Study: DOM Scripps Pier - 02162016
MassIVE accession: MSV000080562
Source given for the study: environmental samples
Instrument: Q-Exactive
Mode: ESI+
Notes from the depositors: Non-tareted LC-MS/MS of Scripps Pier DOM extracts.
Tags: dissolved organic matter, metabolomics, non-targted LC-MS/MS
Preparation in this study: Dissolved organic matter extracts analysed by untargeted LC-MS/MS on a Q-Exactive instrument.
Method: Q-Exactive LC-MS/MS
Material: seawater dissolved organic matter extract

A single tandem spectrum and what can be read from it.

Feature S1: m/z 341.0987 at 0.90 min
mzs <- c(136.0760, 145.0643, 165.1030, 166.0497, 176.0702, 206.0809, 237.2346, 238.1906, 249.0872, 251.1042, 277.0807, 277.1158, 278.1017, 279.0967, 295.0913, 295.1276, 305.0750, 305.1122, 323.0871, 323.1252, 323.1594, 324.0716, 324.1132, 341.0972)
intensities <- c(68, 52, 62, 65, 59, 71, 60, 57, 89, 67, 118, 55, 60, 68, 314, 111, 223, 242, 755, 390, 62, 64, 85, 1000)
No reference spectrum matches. No formula scored well. Small ions: 165.1030 C9H13N2O+, 136.0760 C8H10NO+.
